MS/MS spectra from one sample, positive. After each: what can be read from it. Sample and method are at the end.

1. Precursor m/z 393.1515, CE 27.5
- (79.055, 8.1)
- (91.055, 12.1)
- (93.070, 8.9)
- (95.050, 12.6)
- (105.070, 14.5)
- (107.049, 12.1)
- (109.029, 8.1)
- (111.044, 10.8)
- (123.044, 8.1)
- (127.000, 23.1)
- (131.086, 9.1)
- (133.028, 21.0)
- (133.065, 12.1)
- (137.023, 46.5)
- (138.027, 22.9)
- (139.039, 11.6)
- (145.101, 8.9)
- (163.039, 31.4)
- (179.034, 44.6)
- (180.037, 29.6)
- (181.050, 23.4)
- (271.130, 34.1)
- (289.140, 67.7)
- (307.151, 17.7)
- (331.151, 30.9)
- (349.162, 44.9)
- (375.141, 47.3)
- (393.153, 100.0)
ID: Ion formula probably C18H26NaO8+. Estimated probability 0.58.
Fragment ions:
- 393.153 C18H26NaO8+ precursor
- 375.141 C18H24NaO7+ loss of H2O
- 349.162 C17H26NaO6+ loss of CO2
- 331.151 C17H24NaO5+ loss of CH2O3
- 307.151 C15H24NaO5+ loss of C3H2O3
- 271.130 C15H20NaO3+ loss of C3H6O5
- 181.050 C9H9O4+
- 179.034 C9H7O4+
- 163.039 C9H7O3+
- 145.101 C11H13+
- 139.039 C7H7O3+
- 137.023 C7H5O3+
- 133.065 C9H9O+
- 133.028 C8H5O2+
- 131.086 C10H11+
- 127.000 C3H4NaO4+
- 123.044 C7H7O2+
- 111.044 C6H7O2+
- 109.029 C6H5O2+
- 107.049 C7H7O+
- 105.070 C8H9+
- 95.050 C6H7O+
- 93.070 C7H9+
- 91.055 C7H7+
- 79.055 C6H7+

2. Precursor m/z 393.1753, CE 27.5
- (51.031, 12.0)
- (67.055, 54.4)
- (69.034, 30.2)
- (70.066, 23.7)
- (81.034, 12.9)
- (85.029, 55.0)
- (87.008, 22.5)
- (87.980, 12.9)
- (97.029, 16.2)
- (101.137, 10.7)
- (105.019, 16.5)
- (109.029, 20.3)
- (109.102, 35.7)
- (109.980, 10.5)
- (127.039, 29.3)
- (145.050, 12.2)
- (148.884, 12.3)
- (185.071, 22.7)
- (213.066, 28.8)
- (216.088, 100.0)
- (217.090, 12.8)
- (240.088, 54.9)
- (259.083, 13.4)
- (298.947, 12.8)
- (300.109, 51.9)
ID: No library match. No confident formula. Small ions: 145.050 C6H9O4+, 127.039 C6H7O3+, 109.102 C8H13+, 109.029 C6H5O2+, 105.019 C3H5O4+, 97.029 C5H5O2+, 87.008 C3H3O3+, 85.029 C4H5O2+, 81.034 C5H5O+, 70.066 C4H8N+.

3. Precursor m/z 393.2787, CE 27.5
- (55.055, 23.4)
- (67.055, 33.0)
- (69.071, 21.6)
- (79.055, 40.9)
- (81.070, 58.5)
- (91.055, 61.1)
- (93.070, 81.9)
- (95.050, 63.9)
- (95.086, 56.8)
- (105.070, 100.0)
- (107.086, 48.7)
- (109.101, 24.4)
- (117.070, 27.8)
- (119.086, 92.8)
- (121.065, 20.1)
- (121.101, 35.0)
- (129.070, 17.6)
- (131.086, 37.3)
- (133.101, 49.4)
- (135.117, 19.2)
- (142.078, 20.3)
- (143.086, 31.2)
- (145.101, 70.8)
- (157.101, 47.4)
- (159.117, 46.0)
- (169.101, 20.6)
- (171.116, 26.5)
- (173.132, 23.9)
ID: Ion C27H37O2+, likely [M+H]+ of C27H36O2; structure open. Likely class: Prenol lipids. Estimated probability 0.74.
Fragment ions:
- 173.132 C13H17+
- 171.116 C13H15+
- 169.101 C13H13+
- 159.117 C12H15+
- 157.101 C12H13+
- 145.101 C11H13+
- 143.086 C11H11+
- 142.078 C11H10+•
- 135.117 C10H15+
- 133.101 C10H13+
- 131.086 C10H11+
- 129.070 C10H9+
- 121.101 C9H13+
- 121.065 C8H9O+
- 119.086 C9H11+
- 117.070 C9H9+
- 109.101 C8H13+
- 107.086 C8H11+
- 105.070 C8H9+
- 95.086 C7H11+
- 95.050 C6H7O+
- 93.070 C7H9+
- 91.055 C7H7+
- 81.070 C6H9+
- 79.055 C6H7+
- 69.071 C5H9+
- 67.055 C5H7+
- 55.055 C4H7+
Possible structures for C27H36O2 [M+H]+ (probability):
- 3-hydroxy-10'-apo-alpha-carotenal, CC(C=CC=O)=CC=CC=C(C)C=CC=C(C)C=CC1C(C)=CC(O)CC1(C)C, p=0.37
- none of these, p=0.63

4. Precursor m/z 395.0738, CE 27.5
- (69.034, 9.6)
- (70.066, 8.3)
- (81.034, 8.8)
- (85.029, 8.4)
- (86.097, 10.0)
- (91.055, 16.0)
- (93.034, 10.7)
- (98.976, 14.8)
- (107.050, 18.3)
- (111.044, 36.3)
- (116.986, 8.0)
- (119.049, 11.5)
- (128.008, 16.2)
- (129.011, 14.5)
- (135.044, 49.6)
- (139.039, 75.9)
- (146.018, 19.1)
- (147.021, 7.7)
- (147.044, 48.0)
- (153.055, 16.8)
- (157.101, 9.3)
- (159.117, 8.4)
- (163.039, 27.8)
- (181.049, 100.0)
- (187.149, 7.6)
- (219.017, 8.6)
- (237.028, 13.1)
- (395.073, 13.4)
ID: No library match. No confident formula. Small ions: 159.117 C12H15+, 153.055 C8H9O3+, 139.039 C7H7O3+, 111.044 C6H7O2+, 107.050 C7H7O+, 93.034 C6H5O+, 91.055 C7H7+, 86.097 C5H12N+, 85.029 C4H5O2+, 81.034 C5H5O+.

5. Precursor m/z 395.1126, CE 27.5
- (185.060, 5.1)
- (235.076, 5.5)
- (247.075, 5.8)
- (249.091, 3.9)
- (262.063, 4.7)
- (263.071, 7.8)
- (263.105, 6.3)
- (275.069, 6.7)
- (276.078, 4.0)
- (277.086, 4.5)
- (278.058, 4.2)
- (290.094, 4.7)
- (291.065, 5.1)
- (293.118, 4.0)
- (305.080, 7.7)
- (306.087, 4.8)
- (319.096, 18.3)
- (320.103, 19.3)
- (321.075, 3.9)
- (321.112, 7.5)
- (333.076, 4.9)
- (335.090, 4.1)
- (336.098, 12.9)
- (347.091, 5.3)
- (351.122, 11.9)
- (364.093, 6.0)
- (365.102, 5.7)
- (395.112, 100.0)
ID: The ion is C22H19O7+. Likely class: Arylnaphthalene lignans. Estimated probability 1.00.
Fragment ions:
- 395.112 C22H19O7+ precursor
- 365.102 C21H17O6+ loss of CH2O
- 351.122 C21H19O5+ loss of CO2
- 347.091 C21H15O5+ loss of CH4O2
- 333.076 C20H13O5+ loss of C2H6O2
- 321.112 C20H17O4+ loss of C2H2O3
- 305.080 C19H13O4+ loss of C3H6O3
- 293.118 C19H17O3+ loss of C3H2O4
- 291.065 C18H11O4+ loss of C4H8O3
- 290.094 C19H14O3+•
- 278.058 C17H10O4+•
- 277.086 C18H13O3+ loss of C4H6O4
- 276.078 C18H12O3+•
- 263.071 C17H11O3+ loss of C5H8O4
- 262.063 C17H10O3+•
- 249.091 C17H13O2+ loss of C5H6O5
- 247.075 C17H11O2+ loss of C5H8O5
- 235.076 C16H11O2+ loss of C6H8O5
- 185.060 C12H9O2+

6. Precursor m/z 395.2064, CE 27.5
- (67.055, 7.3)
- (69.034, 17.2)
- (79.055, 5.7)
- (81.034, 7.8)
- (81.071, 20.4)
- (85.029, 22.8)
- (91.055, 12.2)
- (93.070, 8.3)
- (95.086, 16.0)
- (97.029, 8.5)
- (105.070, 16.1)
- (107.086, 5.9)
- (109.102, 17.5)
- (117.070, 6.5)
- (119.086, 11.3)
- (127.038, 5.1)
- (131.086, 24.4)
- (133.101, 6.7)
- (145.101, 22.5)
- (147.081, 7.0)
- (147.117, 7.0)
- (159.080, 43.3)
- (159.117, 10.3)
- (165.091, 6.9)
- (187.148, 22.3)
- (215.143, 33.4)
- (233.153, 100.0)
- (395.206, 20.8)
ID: Ion C21H31O7+, likely [M+H]+ of C21H30O7; structure open. Estimated probability 0.85.
Fragment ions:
- 395.206 C21H31O7+ precursor
- 233.153 C15H21O2+ loss of C6H10O5
- 215.143 C15H19O+ loss of C6H12O6
- 187.148 C14H19+
- 165.091 C10H13O2+
- 159.117 C12H15+
- 159.080 C11H11O+
- 147.117 C11H15+
- 147.081 C10H11O+
- 145.101 C11H13+
- 133.101 C10H13+
- 131.086 C10H11+
- 127.038 C6H7O3+
- 119.086 C9H11+
- 117.070 C9H9+
- 109.102 C8H13+
- 107.086 C8H11+
- 105.070 C8H9+
- 97.029 C5H5O2+
- 95.086 C7H11+
- 93.070 C7H9+
- 91.055 C7H7+
- 85.029 C4H5O2+
- 81.071 C6H9+
- 81.034 C5H5O+
- 79.055 C6H7+
- 69.034 C4H5O+
- 67.055 C5H7+

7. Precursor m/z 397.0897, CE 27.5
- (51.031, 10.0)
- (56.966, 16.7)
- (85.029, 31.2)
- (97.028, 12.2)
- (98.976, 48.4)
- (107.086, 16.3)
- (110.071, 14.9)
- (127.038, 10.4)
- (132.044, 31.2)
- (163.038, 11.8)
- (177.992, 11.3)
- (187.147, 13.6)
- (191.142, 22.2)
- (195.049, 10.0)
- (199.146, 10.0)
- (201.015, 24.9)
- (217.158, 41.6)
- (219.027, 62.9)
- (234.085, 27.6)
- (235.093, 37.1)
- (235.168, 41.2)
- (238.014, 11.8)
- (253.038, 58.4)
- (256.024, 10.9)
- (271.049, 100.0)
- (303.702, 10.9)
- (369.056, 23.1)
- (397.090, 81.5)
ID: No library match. No confident formula. Small ions: 110.071 C5H8N3+, 107.086 C8H11+, 97.028 C5H5O2+, 85.029 C4H5O2+.

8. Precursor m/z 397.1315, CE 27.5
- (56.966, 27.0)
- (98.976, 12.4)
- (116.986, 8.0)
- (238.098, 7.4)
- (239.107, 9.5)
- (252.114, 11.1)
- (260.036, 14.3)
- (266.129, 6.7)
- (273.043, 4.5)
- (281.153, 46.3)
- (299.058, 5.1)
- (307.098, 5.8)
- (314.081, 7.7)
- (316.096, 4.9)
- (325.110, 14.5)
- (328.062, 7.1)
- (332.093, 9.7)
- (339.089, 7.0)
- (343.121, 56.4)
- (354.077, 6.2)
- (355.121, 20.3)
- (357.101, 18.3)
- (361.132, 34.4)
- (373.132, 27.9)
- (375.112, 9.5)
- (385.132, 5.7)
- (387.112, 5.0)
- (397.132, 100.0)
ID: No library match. Candidate ion formulas, none certain: C22H22ClN2O3+ (75% of fragment height). Mass differences fit C2H2O to 355.121.

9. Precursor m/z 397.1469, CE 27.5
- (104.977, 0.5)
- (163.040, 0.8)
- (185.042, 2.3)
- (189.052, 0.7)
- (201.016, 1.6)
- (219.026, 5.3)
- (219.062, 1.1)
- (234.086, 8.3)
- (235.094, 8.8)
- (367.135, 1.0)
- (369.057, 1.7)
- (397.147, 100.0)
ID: Tentatively Dihydrosyringin, COc1cc(CCCO)cc(OC)c1OC1OC(CO)C(O)C(O)C1O or a related isomer (C17H26O9, [M+Na]+). Likely class: Organooxygen compounds. Estimated probability 0.51.
Fragment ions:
- 397.147 C17H26NaO9+ precursor
- 235.094 C11H16NaO4+ loss of C6H10O5
- 234.086 C11H15NaO4+•
- 219.062 C10H12NaO4+ loss of C7H14O5
- 219.026 C9H8NaO5+ loss of C8H18O4
- 189.052 C9H10NaO3+
- 185.042 C6H10NaO5+
- 163.040 C9H7O3+
Possible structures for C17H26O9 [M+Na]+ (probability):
- Dihydrosyringin, COc1cc(CCCO)cc(OC)c1OC1OC(CO)C(O)C(O)C1O, p=0.51
- none of these, p=0.49

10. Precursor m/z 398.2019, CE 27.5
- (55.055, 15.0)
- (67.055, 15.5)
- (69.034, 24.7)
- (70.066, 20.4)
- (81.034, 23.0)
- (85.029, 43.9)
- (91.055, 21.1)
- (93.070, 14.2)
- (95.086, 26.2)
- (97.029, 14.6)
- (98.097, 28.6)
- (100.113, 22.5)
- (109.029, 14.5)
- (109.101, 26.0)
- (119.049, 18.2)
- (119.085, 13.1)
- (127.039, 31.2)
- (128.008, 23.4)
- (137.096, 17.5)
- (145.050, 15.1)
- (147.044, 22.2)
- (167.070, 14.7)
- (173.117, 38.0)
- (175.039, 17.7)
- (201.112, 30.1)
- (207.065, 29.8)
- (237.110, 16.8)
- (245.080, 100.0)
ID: Ion formula probably C16H32NO10+. Estimated probability 0.58.
Fragment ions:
- 207.065 C11H11O4+ loss of C5H21NO6
- 201.112 C10H17O4+ loss of C6H15NO6
- 175.039 C10H7O3+
- 173.117 C9H17O3+
- 167.070 C9H11O3+
- 147.044 C9H7O2+
- 145.050 C6H9O4+
- 137.096 C9H13O+
- 127.039 C6H7O3+
- 119.085 C9H11+
- 119.049 C8H7O+
- 109.101 C8H13+
- 109.029 C6H5O2+
- 100.113 C6H14N+
- 98.097 C6H12N+
- 97.029 C5H5O2+
- 95.086 C7H11+
- 93.070 C7H9+
- 91.055 C7H7+
- 85.029 C4H5O2+
- 81.034 C5H5O+
- 70.066 C4H8N+
- 69.034 C4H5O+
- 67.055 C5H7+
- 55.055 C4H7+

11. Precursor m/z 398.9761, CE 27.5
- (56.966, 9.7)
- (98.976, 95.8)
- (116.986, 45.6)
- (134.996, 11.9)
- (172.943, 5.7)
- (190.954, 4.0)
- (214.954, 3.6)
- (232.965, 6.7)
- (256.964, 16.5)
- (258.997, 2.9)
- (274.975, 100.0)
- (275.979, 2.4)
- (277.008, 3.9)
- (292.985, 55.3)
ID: Likely inorganic or metal-containing ion. Estimated probability 0.80.

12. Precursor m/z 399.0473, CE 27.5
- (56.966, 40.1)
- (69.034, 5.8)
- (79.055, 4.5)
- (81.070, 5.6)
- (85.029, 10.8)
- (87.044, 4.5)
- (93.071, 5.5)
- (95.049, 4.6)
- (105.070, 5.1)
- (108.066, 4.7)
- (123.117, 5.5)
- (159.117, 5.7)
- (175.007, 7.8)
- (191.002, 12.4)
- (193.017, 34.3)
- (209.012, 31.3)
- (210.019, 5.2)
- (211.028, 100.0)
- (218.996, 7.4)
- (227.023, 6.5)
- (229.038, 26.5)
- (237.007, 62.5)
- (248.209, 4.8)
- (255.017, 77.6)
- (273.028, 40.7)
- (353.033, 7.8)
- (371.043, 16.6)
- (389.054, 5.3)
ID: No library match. No confident formula. Small ions: 159.117 C12H15+, 123.117 C9H15+, 105.070 C8H9+, 85.029 C4H5O2+, 81.070 C6H9+.

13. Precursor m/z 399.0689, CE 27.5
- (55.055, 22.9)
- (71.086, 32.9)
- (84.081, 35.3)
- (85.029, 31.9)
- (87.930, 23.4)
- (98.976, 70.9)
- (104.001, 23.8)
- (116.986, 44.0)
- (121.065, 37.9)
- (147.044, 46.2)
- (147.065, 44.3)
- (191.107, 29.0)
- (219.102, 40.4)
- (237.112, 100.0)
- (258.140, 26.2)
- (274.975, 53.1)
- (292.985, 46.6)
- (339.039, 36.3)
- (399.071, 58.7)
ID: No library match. No confident formula. Small ions: 147.065 C6H11O4+, 121.065 C8H9O+.

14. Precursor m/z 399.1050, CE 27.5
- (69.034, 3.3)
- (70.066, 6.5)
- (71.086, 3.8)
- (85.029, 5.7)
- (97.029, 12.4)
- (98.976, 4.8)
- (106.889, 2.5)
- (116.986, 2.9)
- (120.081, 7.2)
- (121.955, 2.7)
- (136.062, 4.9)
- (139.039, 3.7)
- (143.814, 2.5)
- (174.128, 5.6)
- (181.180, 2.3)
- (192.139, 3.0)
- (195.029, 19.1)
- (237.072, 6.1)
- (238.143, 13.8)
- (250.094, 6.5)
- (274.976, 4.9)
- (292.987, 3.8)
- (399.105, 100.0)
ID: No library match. No confident formula. Small ions: 174.128 C12H16N+, 139.039 C7H7O3+, 136.062 C5H6N5+, 120.081 C8H10N+, 97.029 C5H5O2+, 85.029 C4H5O2+.

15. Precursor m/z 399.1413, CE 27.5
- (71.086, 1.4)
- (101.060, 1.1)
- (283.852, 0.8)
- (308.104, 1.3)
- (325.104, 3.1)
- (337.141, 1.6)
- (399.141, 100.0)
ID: Ion formula probably C20H24NaO7+. Estimated probability 0.89.
Fragment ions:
- 399.141 C20H24NaO7+ precursor
- 337.141 C19H22NaO4+ loss of CH2O3
- 325.104 C17H18NaO5+ loss of C3H6O2
- 308.104 C19H16O4+•
- 101.060 C5H9O2+
- 71.086 C5H11+

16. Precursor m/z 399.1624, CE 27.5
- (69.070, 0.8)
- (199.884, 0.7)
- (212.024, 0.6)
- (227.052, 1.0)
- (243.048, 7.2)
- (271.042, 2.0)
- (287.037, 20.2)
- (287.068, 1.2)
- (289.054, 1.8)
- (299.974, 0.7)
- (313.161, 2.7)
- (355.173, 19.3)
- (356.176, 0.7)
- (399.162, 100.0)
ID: Ion C17H28NaO9+, likely [M+Na]+ of C17H28O9; structure open. Estimated probability 0.78.
Fragment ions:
- 399.162 C17H28NaO9+ precursor
- 355.173 C16H28NaO7+ loss of CO2
- 289.054 C9H14NaO9+ loss of C8H14
- 287.037 C9H12NaO9+ loss of C8H16
- 271.042 C9H12NaO8+ loss of C8H16O
- 243.048 C8H12NaO7+ loss of C9H16O2
- 227.052 C8H12NaO6+ loss of C9H16O3
Possible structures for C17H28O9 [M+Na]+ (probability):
- CCCCCCCCOC1=C(O)C(=O)OC1(C(=O)C(O)CO)C(O)CO, p=0.07
- C=CC(CCCCC)OC1OC(COC(=O)CC(=O)O)C(O)C(O)C1O (in silico), p=0.07
- CCCCCCCCOC1=C(OC(=O)C(O)CO)C(C(O)CO)OC1=O, p=0.04
- none of these, p=0.82

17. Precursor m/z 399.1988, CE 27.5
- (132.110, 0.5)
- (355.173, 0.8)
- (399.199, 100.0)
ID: The ion is C18H32NaO8+. Estimated probability 0.95.
Fragment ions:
- 399.199 C18H32NaO8+ precursor
- 355.173 C16H28NaO7+ loss of C2H4O

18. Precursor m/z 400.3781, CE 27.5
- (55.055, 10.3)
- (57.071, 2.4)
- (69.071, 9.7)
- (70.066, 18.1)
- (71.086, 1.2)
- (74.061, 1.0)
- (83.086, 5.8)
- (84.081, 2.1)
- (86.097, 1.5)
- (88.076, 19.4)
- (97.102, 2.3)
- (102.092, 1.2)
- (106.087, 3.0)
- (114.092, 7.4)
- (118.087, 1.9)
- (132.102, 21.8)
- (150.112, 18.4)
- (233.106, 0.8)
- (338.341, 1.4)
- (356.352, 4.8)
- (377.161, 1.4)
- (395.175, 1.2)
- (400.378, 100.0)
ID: [M]+ of C24H50NO3; probably tris(2-hydroxyethyl)-[(Z)-octadec-9-enyl]azanium, CCCCCCCCC=CCCCCCCCC[N+](CCO)(CCO)CCO or a near isomer. Likely class: Organonitrogen compounds. Estimated probability 0.78.
Fragment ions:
- 400.378 C24H50NO3+ precursor
- 356.352 C22H46NO2+ loss of C2H4O
- 338.341 C22H44NO+ loss of C2H6O2
- 150.112 C6H16NO3+
- 132.102 C6H14NO2+
- 118.087 C5H12NO2+
- 114.092 C6H12NO+
- 106.087 C4H12NO2+
- 102.092 C5H12NO+
- 97.102 C7H13+
- 88.076 C4H10NO+
- 86.097 C5H12N+
- 84.081 C5H10N+
- 83.086 C6H11+
- 74.061 C3H8NO+
- 71.086 C5H11+
- 70.066 C4H8N+
- 69.071 C5H9+
- 57.071 C4H9+
- 55.055 C4H7+
Possible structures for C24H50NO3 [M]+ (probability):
- tris(2-hydroxyethyl)-[(Z)-octadec-9-enyl]azanium, CCCCCCCCC=CCCCCCCCC[N+](CCO)(CCO)CCO, p=0.78
- none of these, p=0.22

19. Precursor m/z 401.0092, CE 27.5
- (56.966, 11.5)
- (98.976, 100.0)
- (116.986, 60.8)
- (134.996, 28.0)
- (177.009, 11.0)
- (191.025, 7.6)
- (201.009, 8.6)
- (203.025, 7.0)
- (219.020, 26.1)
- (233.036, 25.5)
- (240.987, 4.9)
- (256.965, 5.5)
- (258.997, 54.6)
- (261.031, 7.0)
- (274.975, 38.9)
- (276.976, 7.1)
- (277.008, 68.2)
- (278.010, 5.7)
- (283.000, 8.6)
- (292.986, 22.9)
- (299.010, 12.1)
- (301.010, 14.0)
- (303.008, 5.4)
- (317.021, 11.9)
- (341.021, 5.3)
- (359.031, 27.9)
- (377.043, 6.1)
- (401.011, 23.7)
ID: Probably not a sample metabolite as such: calcium adduct ion, CaC13H15NO9S+. Estimated probability 0.72.
